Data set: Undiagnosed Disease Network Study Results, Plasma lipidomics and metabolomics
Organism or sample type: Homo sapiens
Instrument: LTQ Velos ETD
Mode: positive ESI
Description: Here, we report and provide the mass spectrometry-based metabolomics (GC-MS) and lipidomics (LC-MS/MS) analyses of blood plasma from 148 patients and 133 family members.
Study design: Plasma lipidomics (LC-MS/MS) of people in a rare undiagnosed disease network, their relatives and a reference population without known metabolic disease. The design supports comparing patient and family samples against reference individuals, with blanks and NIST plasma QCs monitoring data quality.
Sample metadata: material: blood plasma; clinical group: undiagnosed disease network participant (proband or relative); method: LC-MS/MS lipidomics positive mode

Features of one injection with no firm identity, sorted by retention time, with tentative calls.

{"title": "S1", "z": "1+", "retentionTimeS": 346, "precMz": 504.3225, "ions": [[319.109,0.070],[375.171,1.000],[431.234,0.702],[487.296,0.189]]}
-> Tentative composition C29H47NO4P+.
Assigned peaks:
- 487.296 = C29H44O4P+
- 431.234 = C25H36O4P+
- 375.171 = C21H28O4P+
- 319.109 = C17H20O4P+
Chance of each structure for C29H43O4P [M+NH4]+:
- CC(C)(C)c1cc2c(c(C(C)(C)C)c1)OP(=O)(O)Oc1c(cc(C(C)(C)C)cc1C(C)(C)C)C2 (47%)
- something else (53%)

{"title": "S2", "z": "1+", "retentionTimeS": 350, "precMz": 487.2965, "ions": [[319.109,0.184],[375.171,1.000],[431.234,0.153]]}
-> Tentatively CC(C)(C)c1cc2c(c(C(C)(C)C)c1)OP(=O)(O)Oc1c(cc(C(C)(C)C)cc1C(C)(C)C)C2 (C29H43O4P, [M+H]+). Class: Organic phosphoric acids and derivatives.
Assigned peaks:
- 431.234 = C25H36O4P+
- 375.171 = C21H28O4P+
- 319.109 = C17H20O4P+
Chance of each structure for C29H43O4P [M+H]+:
- CC(C)(C)c1cc2c(c(C(C)(C)C)c1)OP(=O)(O)Oc1c(cc(C(C)(C)C)cc1C(C)(C)C)C2 (53%)
- CC(C)(C)c1ccc2c(C(C)(C)C)c1Cc1c(C(C)(C)C)ccc(c1C(C)(C)C)OP(=O)(O)O2 (4%)
- COP1(=O)Oc2c(cc(C(C)(C)C)cc2C(C)(C)C)-c2cc(C(C)(C)C)cc(C(C)(C)C)c2O1 (4%)
- CC(C)(C)c1cc2c(c(C(C)(C)C)c1)Cc1c(cc(C(C)(C)C)cc1C(C)(C)C)OP(=O)(O)O2 (4%)
- something else (35%)

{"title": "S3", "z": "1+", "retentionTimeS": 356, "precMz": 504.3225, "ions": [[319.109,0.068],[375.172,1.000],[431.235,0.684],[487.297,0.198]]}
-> Tentative composition C29H47NO4P+.
Assigned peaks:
- 487.297 = C29H44O4P+
- 431.235 = C25H36O4P+
- 375.172 = C21H28O4P+
- 319.109 = C17H20O4P+
Chance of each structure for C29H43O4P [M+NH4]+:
- CC(C)(C)c1cc2c(c(C(C)(C)C)c1)OP(=O)(O)Oc1c(cc(C(C)(C)C)cc1C(C)(C)C)C2 (47%)
- something else (53%)

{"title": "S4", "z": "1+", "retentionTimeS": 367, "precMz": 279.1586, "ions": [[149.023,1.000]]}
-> Tentatively Dibutyl phthalate, CCCCOC(=O)c1ccccc1C(=O)OCCCC or a related isomer (C16H22O4, [M+H]+). Class: Benzene and substituted derivatives.
Assigned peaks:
- 149.023 = C8H5O3+
Chance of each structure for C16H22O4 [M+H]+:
- Dibutyl phthalate, CCCCOC(=O)c1ccccc1C(=O)OCCCC (52%)
- Diisobutyl phthalate, CC(C)COC(=O)c1ccccc1C(=O)OCC(C)C (7%)
- MEHP, CCCCC(CC)COC(=O)c1ccccc1C(=O)O (5%)
- something else (36%)

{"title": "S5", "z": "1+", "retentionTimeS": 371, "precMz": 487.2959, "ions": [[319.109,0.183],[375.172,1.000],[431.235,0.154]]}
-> Tentatively CC(C)(C)c1cc2c(c(C(C)(C)C)c1)OP(=O)(O)Oc1c(cc(C(C)(C)C)cc1C(C)(C)C)C2 (C29H43O4P, [M+H]+). Class: Organic phosphoric acids and derivatives.
Assigned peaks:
- 431.235 = C25H36O4P+
- 375.172 = C21H28O4P+
- 319.109 = C17H20O4P+
Chance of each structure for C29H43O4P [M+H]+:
- CC(C)(C)c1cc2c(c(C(C)(C)C)c1)OP(=O)(O)Oc1c(cc(C(C)(C)C)cc1C(C)(C)C)C2 (54%)
- CC(C)(C)c1ccc2c(C(C)(C)C)c1Cc1c(C(C)(C)C)ccc(c1C(C)(C)C)OP(=O)(O)O2 (4%)
- COP1(=O)Oc2c(cc(C(C)(C)C)cc2C(C)(C)C)-c2cc(C(C)(C)C)cc(C(C)(C)C)c2O1 (4%)
- CC(C)(C)c1cc2c(c(C(C)(C)C)c1)Cc1c(cc(C(C)(C)C)cc1C(C)(C)C)OP(=O)(O)O2 (4%)
- something else (34%)

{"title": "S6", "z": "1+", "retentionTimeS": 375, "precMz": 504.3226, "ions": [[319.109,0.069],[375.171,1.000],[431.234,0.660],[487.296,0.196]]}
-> Tentative composition C29H47NO4P+.
Assigned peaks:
- 487.296 = C29H44O4P+
- 431.234 = C25H36O4P+
- 375.171 = C21H28O4P+
- 319.109 = C17H20O4P+
Chance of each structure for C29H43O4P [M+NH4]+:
- CC(C)(C)c1cc2c(c(C(C)(C)C)c1)OP(=O)(O)Oc1c(cc(C(C)(C)C)cc1C(C)(C)C)C2 (47%)
- something else (53%)

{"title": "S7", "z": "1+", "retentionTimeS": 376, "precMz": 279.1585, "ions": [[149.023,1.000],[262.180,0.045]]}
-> Tentatively Dibutyl phthalate, CCCCOC(=O)c1ccccc1C(=O)OCCCC or a related isomer (C16H22O4, [M+H]+). Class: Benzene and substituted derivatives.
Assigned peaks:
- 149.023 = C8H5O3+
Chance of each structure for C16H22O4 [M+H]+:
- Dibutyl phthalate, CCCCOC(=O)c1ccccc1C(=O)OCCCC (52%)
- Diisobutyl phthalate, CC(C)COC(=O)c1ccccc1C(=O)OCC(C)C (7%)
- MEHP, CCCCC(CC)COC(=O)c1ccccc1C(=O)O (5%)
- something else (36%)

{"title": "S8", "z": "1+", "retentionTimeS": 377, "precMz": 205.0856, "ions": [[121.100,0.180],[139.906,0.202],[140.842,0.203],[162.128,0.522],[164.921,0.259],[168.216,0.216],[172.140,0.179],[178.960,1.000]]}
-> Tentative composition C12H13O3+. A better scan would help confirm this.

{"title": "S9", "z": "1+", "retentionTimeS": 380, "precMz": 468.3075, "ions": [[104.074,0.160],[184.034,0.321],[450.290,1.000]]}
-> Composition C22H47NO7P+; not identified further. A better scan would help confirm this.

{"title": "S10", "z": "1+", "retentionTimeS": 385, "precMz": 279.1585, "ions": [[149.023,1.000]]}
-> Tentatively Dibutyl phthalate, CCCCOC(=O)c1ccccc1C(=O)OCCCC or a related isomer (C16H22O4, [M+H]+). Class: Benzene and substituted derivatives.
Assigned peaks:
- 149.023 = C8H5O3+
Chance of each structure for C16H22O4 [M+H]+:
- Dibutyl phthalate, CCCCOC(=O)c1ccccc1C(=O)OCCCC (52%)
- Diisobutyl phthalate, CC(C)COC(=O)c1ccccc1C(=O)OCC(C)C (7%)
- MEHP, CCCCC(CC)COC(=O)c1ccccc1C(=O)O (5%)
- something else (36%)

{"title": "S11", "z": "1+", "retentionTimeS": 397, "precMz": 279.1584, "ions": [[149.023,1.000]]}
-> Tentatively Dibutyl phthalate, CCCCOC(=O)c1ccccc1C(=O)OCCCC or a related isomer (C16H22O4, [M+H]+). Class: Benzene and substituted derivatives.
Assigned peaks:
- 149.023 = C8H5O3+
Chance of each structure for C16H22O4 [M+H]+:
- Dibutyl phthalate, CCCCOC(=O)c1ccccc1C(=O)OCCCC (52%)
- Diisobutyl phthalate, CC(C)COC(=O)c1ccccc1C(=O)OCC(C)C (7%)
- MEHP, CCCCC(CC)COC(=O)c1ccccc1C(=O)O (5%)
- something else (36%)

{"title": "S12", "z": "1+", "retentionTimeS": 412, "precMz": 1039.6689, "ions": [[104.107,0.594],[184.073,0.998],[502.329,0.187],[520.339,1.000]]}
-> Tentative composition C52H101N2O14P2+. Class: Glycerophospholipids.
Assigned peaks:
- 184.073 = C5H15NO4P+
- 104.107 = C5H14NO+

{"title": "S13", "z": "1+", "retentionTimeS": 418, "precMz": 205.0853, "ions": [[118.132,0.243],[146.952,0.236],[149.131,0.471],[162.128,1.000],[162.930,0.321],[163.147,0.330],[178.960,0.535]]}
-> Tentative composition C12H13O3+. A better scan would help confirm this.

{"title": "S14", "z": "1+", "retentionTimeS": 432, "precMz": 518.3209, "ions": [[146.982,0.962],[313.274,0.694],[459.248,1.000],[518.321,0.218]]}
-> A weak lead: LPC 16:0, C24H50NO7P, [M+Na]+.
Assigned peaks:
- 518.321 = precursor
- 459.248 = C21H41NaO7P+
- 313.274 = C19H37O3+
- 146.982 = C2H5NaO4P+

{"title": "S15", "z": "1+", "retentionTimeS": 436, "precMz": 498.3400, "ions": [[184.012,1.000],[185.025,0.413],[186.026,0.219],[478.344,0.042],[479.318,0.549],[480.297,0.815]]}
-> Tentative composition C27H48NO7+. A better scan would help confirm this. Some main peaks are unassigned, so the spectrum may be mixed.

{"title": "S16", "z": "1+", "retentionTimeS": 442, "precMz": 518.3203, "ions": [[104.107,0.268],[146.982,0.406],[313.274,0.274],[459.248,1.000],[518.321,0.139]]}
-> Likely the lipid LPC 16:0 (C24H50NO7P, [M+Na]+).
Assigned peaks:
- 518.321 = precursor
- 459.248 = C21H41NaO7P+
- 313.274 = C19H37O3+
- 146.982 = C2H5NaO4P+
- 104.107 = C5H14NO+

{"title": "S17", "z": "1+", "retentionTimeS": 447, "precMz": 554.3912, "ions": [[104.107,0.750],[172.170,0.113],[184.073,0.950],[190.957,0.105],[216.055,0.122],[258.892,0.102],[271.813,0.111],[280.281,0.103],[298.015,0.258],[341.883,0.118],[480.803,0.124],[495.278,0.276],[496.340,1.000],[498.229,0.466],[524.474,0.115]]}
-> Tentative composition C26H57N3O7P+. A better scan would help confirm this.
Assigned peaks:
- 496.340 = C24H51NO7P+
- 184.073 = C5H15NO4P+
- 104.107 = C5H14NO+

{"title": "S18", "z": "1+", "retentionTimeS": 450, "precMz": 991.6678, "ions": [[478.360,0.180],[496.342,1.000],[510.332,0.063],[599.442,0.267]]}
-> A weak lead: LPC 16:0, C24H50NO7P, [2M+H]+. Another ion of the same compound would help confirm this.
Assigned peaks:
- 599.442 = C29H64N2O8P+
- 510.332 = C28H49NO5P+

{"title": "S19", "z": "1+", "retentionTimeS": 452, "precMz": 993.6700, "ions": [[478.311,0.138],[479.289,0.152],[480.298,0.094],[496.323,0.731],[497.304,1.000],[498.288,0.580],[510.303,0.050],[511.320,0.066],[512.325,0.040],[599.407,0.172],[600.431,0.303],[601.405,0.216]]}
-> Tentative composition C48H101N2O14P2+. The selected precursor is its M+2 isotope peak.
